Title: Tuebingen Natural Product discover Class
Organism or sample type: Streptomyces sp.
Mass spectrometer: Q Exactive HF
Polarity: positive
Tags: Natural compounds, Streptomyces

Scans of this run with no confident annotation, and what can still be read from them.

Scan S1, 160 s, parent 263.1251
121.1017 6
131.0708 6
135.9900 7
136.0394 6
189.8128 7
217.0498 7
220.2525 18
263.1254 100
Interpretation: Tentative composition C13H20NaO4+. Another ion of the same compound would help confirm this.

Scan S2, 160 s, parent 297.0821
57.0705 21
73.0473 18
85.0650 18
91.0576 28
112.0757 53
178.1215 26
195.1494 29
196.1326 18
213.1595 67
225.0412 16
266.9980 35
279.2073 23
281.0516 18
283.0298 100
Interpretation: Fragments with one fitting formula: 112.0757 C6H10NO+, 85.0650 C5H9O+.

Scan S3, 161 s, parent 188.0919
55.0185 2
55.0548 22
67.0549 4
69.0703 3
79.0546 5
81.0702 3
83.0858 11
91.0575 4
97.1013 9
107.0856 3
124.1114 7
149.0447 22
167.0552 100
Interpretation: Reads as siloxane background ion.

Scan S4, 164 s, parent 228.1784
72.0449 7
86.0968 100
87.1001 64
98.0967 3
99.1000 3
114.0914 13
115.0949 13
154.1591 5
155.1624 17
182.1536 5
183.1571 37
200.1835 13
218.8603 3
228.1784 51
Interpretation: The ion is C12H23N2O2+. The selected precursor is its M+1 isotope peak.

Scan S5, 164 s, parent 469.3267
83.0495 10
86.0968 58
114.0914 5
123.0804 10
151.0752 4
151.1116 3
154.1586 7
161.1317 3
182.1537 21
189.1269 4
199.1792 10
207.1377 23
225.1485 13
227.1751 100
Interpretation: Candidate ion formulas, none certain: C25H45N2O6+ 0.70. Under C25H45N2O6+: assigned ions: 227.1751 C12H23N2O2+, 225.1485 C13H21O3+, 207.1377 C13H19O2+, 189.1269 C13H17O+, 182.1537 C11H20NO+, 154.1586 C10H20N+, 123.0804 C8H11O+, 114.0914 C6H12NO+, 86.0968 C5H12N+, 83.0495 C5H7O+.

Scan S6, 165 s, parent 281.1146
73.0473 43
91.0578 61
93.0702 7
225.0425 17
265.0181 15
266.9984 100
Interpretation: The ion is C13H22KO4+. Another ion of the same compound would help confirm this. Some main peaks are unassigned, so the spectrum may be mixed.

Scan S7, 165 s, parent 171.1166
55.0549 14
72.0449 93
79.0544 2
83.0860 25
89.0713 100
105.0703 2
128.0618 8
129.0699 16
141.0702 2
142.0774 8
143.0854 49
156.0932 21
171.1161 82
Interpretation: The ion is C13H15+.

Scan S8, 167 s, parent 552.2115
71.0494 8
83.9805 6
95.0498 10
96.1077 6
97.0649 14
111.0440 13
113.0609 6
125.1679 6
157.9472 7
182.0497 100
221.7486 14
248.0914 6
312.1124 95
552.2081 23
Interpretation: Candidate ion formulas, none certain: C23H40NO10P2+ 0.40; C28H36NNaO7P+ 0.32. Fragments with one fitting formula: 111.0440 C6H7O2+, 97.0649 C6H9O+, 71.0494 C4H7O+.

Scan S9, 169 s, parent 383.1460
104.0193 3
105.0334 4 C7H5O+
123.0415 16 C5H8NaO2+
131.9634 3
179.7807 3
267.0628 12 C14H12NaO4+
293.0792 6 C16H14NaO4+ (loss of C4H10O2)
311.0884 33 C16H16NaO5+ (loss of C4H8O)
321.1086 11
324.0312 10
339.1198 24 C18H20NaO5+ (loss of C2H4O)
365.1371 7 C20H22NaO5+ (loss of H2O)
383.1461 100 C20H24NaO6+ precursor
Interpretation: C20H24NaO6+; most likely C20H24O6 as [M+Na]+. No structure assigned.

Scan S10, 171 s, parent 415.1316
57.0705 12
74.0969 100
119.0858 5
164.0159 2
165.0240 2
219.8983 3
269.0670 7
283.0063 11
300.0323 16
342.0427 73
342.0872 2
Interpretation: Candidate ion formulas, none certain: C21H23N2O5S+ 0.74. If right, neutral C21H22N2O5S, [M+H]+. Under C21H23N2O5S+: main product ions: 342.0427 C17H12NO5S+, 300.0323 C15H10NO4S+, 119.0858 C9H11+, 74.0969 C4H12N+, 57.0705 C4H9+.

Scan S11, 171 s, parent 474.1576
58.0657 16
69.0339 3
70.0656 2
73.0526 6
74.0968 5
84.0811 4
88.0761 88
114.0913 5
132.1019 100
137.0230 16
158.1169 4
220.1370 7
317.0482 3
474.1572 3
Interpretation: Candidate ion formulas, none certain: C24H28NO7S+ 0.49. Fragments with one fitting formula: 132.1019 C6H14NO2+, 88.0761 C4H10NO+, 74.0968 C4H12N+.

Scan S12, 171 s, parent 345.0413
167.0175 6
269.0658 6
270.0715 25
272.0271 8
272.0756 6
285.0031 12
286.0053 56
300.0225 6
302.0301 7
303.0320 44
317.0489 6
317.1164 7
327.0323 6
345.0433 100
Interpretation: Mass differences fit H2O to 327.0323, C2H2O to 303.0320.

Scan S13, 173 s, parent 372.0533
164.0163 4 C8H6NOS+
165.0244 4
285.0214 8 C15H9O4S+ (loss of C3H5NO2)
299.0376 3 C16H11O4S+ (loss of C2H3NO2)
299.0777 17
311.0247 4
313.0160 44 C16H9O5S+ (loss of C2H5NO)
315.0187 3
316.0638 6 C16H14NO4S+ (loss of C2O2)
321.0629 3
330.0425 30 C16H12NO5S+ (loss of C2H2O)
339.0194 12 C17H9NO5S+•
354.0425 49 C18H12NO5S+ (loss of H2O)
372.0530 100 C18H14NO6S+ precursor
Interpretation: C18H14NO6S+; most likely C18H13NO6S as [M+H]+. No structure assigned.

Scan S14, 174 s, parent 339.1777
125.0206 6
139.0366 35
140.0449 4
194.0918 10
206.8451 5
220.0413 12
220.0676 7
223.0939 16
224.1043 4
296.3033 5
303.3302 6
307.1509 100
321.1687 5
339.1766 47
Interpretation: C16H28NaO6+; most likely C16H28O6 as [M+Na]+. No structure assigned.

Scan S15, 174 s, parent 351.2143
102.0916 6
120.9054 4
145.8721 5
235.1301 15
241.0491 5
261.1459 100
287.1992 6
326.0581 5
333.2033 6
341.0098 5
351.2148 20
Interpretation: Candidate ion formulas, none certain: C18H32NaO5+ 0.19. Fragments with one fitting formula: 102.0916 C5H12NO+.

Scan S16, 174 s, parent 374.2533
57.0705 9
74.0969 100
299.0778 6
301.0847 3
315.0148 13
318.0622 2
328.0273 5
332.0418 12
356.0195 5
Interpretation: Candidate ion formulas, none certain: C19H36NO6+ 0.11. Fragments with one fitting formula: 74.0969 C4H12N+.

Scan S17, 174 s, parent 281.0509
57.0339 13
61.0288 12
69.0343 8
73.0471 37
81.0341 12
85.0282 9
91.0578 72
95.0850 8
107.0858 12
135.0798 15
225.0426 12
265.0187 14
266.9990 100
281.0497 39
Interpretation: Reads as siloxane background ion.

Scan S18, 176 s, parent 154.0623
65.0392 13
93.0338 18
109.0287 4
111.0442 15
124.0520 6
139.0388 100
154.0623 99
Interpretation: Fragments with one fitting formula: 139.0388 C7H7O3+, 111.0442 C6H7O2+, 93.0338 C6H5O+.

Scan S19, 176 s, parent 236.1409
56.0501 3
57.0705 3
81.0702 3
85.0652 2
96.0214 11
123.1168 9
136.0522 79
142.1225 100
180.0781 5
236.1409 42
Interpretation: Fragments with one fitting formula: 142.1225 C8H16NO+, 123.1168 C9H15+.

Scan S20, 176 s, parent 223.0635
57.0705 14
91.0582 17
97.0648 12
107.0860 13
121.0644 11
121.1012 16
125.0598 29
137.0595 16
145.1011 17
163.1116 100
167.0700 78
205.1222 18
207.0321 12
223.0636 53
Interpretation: Fragments with one fitting formula: 107.0860 C8H11+, 97.0648 C6H9O+.

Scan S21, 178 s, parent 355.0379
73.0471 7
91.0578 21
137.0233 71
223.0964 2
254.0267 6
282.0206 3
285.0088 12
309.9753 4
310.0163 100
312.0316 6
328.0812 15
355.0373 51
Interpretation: Candidate ion formulas, none certain: C17H11N2O5S+ 0.54. If right, neutral C17H10N2O5S, [M+H]+. Under C17H11N2O5S+: fragment formulas: 254.0267 C14H8NO2S+, 137.0233 C7H5O3+. Mass differences fit CH3NO to 310.0163.

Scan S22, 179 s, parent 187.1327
55.9349 4
67.0547 4 C5H7+
71.0496 16 C4H7O+
71.0860 17 C5H11+
81.0702 9 C6H9+
88.0220 6
99.0807 16 C6H11O+ (loss of C4H8O2)
105.0701 5 C8H9+ (loss of C2H10O3)
131.0857 7
141.1272 100 C9H17O+ (loss of CH2O2)
145.1011 13
159.0919 8
159.1162 9
169.1223 6 C10H17O2+ (loss of H2O)
Interpretation: The ion is C10H19O3+. This scan alone may not settle the call.

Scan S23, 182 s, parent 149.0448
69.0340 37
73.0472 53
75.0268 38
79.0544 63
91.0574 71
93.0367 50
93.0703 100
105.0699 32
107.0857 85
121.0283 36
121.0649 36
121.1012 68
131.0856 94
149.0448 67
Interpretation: Fragments with one fitting formula: 79.0544 C6H7+, 69.0340 C4H5O+.

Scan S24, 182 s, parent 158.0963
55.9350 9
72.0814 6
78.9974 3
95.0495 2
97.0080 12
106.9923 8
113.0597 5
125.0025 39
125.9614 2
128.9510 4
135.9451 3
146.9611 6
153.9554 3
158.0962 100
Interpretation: No confident match or formula.

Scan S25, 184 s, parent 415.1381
85.0651 3
113.0599 9 C6H9O2+
119.0855 4 C9H11+
176.1284 2
225.0539 3
253.0494 6 C15H9O4+
270.0520 13 C15H10O5+•
285.0753 100 C16H13O5+
300.0629 6
301.0703 12 C16H13O6+
355.0795 3
Interpretation: C22H23O8+; most likely C22H22O8 as [M+H]+. No structure assigned.

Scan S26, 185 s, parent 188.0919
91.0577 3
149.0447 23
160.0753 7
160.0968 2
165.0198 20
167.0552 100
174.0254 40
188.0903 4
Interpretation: Reads as siloxane background ion.

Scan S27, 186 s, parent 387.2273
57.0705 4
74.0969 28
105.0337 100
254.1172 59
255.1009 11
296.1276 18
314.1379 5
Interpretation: Candidate ion formulas, none certain: C22H31N2O4+ 0.87. If right, neutral C22H30N2O4, [M+H]+. Under C22H31N2O4+: peaks explained: 255.1009 C16H15O3+, 254.1172 C16H16NO2+, 105.0337 C7H5O+, 74.0969 C4H12N+.

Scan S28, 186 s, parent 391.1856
57.0340 3
69.0341 10 C4H5O+
71.0495 3
81.0339 12 C5H5O+
99.0444 7 C5H7O2+
117.0544 2
241.1327 7
242.1047 31 C14H14N2O2+•
257.1281 100 C15H17N2O2+
358.1516 2
373.1748 32
391.1852 45 C20H27N2O6+ precursor
Interpretation: C20H27N2O6+; most likely C20H26N2O6 as [M+H]+. No structure assigned.

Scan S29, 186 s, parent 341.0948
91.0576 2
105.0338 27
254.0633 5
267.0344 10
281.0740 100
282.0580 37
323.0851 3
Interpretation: Candidate ion formulas, none certain: C18H17N2O3S+ 0.79. If right, neutral C18H16N2O3S, [M+H]+. Under C18H17N2O3S+: main product ions: 282.0580 C16H12NO2S+, 281.0740 C16H13N2OS+, 254.0633 C15H12NOS+, 105.0338 C7H5O+. Mass differences fit C2H4O2 to 281.0740.
